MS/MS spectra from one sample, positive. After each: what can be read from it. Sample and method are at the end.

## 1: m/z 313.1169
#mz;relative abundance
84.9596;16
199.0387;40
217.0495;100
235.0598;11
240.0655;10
Formula candidates: C17H17N2O4+ (58% of fragment height). If right, neutral C17H16N2O4, [M+H]+. If C17H17N2O4+: peaks explained: 240.0655 C14H10NO3+, 217.0495 C12H9O4+, 199.0387 C12H7O3+. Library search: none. RT 5.2 min.

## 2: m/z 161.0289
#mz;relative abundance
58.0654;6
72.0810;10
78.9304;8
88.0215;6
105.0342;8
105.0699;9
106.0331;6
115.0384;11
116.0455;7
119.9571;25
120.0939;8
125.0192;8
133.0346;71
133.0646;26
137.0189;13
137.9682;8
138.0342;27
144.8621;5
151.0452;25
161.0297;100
Likely magnesium adduct ion: MgC4H9O5+. Confidence 0.55. RT 5.6 min.

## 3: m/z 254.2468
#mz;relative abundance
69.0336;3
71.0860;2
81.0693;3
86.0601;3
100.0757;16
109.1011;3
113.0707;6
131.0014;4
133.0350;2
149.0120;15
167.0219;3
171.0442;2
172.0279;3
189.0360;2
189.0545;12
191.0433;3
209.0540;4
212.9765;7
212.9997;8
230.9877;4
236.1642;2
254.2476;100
Composition C16H32NO+; not identified further. This scan alone may not settle the call. RT 5.5 min.

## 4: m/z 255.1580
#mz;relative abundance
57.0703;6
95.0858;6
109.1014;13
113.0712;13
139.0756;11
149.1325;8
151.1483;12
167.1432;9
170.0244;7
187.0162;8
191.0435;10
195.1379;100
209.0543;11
C14H23O4+; most likely C14H22O4 as [M+H]+. No structure assigned. Confidence 0.87. RT 5.6 min.
Fragment ions: m/z 195.1379 C12H19O2+; m/z 167.1432 C11H19O+; m/z 151.1483 C11H19+; m/z 149.1325 C11H17+; m/z 139.0756 C8H11O2+; m/z 109.1014 C8H13+; m/z 95.0858 C7H11+; m/z 57.0703 C4H9+

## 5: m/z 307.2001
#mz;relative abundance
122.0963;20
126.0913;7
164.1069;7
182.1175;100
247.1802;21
Ion formula probably C17H27N2O3+. Confidence 0.51. RT 4.7 min.
Fragment ions: m/z 247.1802 C15H23N2O+; m/z 182.1175 C10H16NO2+; m/z 164.1069 C10H14NO+; m/z 126.0913 C7H12NO+; m/z 122.0963 C8H12N+

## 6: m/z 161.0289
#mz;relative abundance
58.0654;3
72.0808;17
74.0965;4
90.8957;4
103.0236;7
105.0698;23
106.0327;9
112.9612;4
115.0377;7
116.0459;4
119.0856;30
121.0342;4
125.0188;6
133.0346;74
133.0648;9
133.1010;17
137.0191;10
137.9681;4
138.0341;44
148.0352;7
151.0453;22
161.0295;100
Likely magnesium adduct ion: MgC4H9O5+. Confidence 0.55. RT 4.9 min.

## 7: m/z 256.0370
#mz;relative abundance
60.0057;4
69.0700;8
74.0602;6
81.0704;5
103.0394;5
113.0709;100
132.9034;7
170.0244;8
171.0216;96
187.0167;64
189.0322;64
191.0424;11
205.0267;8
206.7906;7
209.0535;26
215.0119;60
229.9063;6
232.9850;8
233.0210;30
Small ions: 113.0709 C5H9N2O+, 81.0704 C6H9+, 74.0602 C3H8NO+, 69.0700 C5H9+. No confident formula. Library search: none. RT 5.3 min.

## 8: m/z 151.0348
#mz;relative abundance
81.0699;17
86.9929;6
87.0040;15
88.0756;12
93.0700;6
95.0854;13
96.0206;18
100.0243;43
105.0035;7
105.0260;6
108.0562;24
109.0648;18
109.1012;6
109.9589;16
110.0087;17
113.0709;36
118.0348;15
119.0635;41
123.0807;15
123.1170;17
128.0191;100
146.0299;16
No confident formula. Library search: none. RT 4.9 min.

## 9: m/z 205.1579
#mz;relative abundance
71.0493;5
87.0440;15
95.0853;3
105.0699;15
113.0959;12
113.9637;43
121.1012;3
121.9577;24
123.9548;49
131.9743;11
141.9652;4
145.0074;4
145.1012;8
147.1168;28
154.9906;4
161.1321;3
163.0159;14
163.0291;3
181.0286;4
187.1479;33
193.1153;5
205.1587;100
Composition C14H21O+; not identified further. RT 5.4 min.

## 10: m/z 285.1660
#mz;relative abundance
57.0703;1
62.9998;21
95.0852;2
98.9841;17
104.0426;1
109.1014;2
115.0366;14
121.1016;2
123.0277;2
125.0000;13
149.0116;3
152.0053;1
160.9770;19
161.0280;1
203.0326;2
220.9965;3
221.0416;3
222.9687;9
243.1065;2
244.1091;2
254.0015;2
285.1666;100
Ion formula probably C13H26NaO5+. RT 5.0 min.

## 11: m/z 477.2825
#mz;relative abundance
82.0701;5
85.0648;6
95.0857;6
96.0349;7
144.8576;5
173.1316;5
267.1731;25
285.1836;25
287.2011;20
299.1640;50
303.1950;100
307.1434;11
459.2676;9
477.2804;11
Ion formula probably C27H41O7+. Confidence 0.81. RT 5.0 min.
Structure candidates for C27H40O7 [M+H]+, most likely first: CC(=O)OCCC(C)(C)C(=O)OC1CC(C)C=C2C=CC(C)C(CCC3CC(O)CC(=O)O3)C21, p=0.11; something else, p=0.89
Fragment ions: m/z 477.2804 C27H41O7+ precursor; m/z 303.1950 C19H27O3+; m/z 299.1640 C19H23O3+; m/z 287.2011 C19H27O2+; m/z 173.1316 C13H17+; m/z 95.0857 C7H11+; m/z 85.0648 C5H9O+

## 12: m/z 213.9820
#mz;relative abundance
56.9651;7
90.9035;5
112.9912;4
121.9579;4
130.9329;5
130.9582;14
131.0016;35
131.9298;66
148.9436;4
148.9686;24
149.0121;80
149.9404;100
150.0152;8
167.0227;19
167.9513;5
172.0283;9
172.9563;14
Likely inorganic or metal-containing ion. Confidence 0.80. RT 4.9 min.

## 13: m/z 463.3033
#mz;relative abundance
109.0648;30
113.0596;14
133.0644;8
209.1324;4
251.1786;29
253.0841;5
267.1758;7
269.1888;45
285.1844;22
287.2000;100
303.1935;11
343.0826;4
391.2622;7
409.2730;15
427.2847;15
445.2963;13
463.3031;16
C27H43O6+; most likely C27H42O6 as [M+H]+. No structure assigned. Confidence 0.74. RT 4.6 min.
Fragment ions: m/z 463.3031 C27H43O6+ precursor; m/z 427.2847 C27H39O4+; m/z 409.2730 C27H37O3+; m/z 391.2622 C27H35O2+; m/z 287.2000 C19H27O2+; m/z 285.1844 C19H25O2+; m/z 251.1786 C19H23+; m/z 209.1324 C16H17+; m/z 133.0644 C9H9O+; m/z 113.0596 C6H9O2+; m/z 109.0648 C7H9O+

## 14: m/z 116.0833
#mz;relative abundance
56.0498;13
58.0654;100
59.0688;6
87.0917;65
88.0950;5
Small ions: 58.0654 C3H8N+, 56.0498 C3H6N+. No confident formula. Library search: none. RT 5.2 min.

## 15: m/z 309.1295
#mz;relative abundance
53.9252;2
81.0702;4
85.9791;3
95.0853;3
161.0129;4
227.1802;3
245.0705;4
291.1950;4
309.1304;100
Ion formula probably C14H22NaO6+. The call may need more than this one scan. RT 5.2 min.

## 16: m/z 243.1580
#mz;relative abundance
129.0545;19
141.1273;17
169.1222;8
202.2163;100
Composition C13H23O4+; not identified further. This scan alone may not settle the call. Much of the strong signal is not assigned to this ion. RT 4.7 min.

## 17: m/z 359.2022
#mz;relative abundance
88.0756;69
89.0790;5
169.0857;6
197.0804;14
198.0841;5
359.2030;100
Ion formula probably C14H27N6O5+. The call may need more than this one scan. Confidence 0.63. RT 4.8 min.
Structure candidates for C14H28N6O6 [M+H-H2O]+, most likely first: COCN(CO)c1nc(N(COC)COC)nc(N(COC)COC)n1, p=0.30; something else, p=0.70
Fragment ions: m/z 359.2030 C14H27N6O5+ precursor; m/z 197.0804 C10H13O4+; m/z 169.0857 C9H13O3+; m/z 88.0756 C4H10NO+

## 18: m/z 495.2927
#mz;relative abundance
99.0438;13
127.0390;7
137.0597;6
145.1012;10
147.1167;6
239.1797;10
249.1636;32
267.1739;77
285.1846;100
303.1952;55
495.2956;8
C27H43O8+; most likely C27H42O8 as [M+H]+. No structure assigned. Confidence 0.90. RT 5.0 min.
Fragment ions: m/z 495.2956 C27H43O8+ precursor; m/z 303.1952 C19H27O3+; m/z 285.1846 C19H25O2+; m/z 267.1739 C19H23O+; m/z 249.1636 C19H21+; m/z 239.1797 C18H23+; m/z 147.1167 C11H15+; m/z 145.1012 C11H13+; m/z 137.0597 C8H9O2+; m/z 127.0390 C6H7O3+; m/z 99.0438 C5H7O2+

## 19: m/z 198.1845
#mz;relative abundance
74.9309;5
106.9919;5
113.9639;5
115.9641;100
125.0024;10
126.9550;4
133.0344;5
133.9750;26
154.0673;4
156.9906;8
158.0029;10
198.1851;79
Ion formula probably C12H24NO+. This scan alone may not settle the call. Much of the strong signal is not assigned to this ion. RT 5.5 min.

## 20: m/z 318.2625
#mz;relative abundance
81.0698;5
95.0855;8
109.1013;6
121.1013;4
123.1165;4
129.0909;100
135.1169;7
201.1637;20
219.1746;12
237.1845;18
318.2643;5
Formula candidates: C17H36NO4+ (87% of fragment height). If right, neutral C17H32O4, [M+NH4]+. If C17H36NO4+: main product ions: 237.1845 C15H25O2+, 219.1746 C15H23O+, 201.1637 C15H21+, 135.1169 C10H15+, 129.0909 C7H13O2+, 123.1165 C9H15+, 121.1013 C9H13+, 109.1013 C8H13+, 95.0855 C7H11+, 81.0698 C6H9+. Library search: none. RT 5.2 min.

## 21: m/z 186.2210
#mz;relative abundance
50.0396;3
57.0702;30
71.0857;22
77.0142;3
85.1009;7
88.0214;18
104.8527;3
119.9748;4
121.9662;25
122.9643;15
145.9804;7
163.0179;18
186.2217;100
Composition C12H28N+; not identified further. RT 5.5 min.

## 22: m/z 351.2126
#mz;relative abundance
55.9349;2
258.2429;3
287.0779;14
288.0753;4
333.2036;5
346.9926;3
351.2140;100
Ion formula probably C18H32NaO5+. This scan alone may not settle the call. RT 4.7 min.

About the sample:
Sample origin: Ceratotherium simum
Acquired on: Q Exactive
Method: LC-MS/MS, Q Exactive, DDA
Extract: 50% methanol
Material: feces
Study: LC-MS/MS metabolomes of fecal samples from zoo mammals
Keywords: Feces
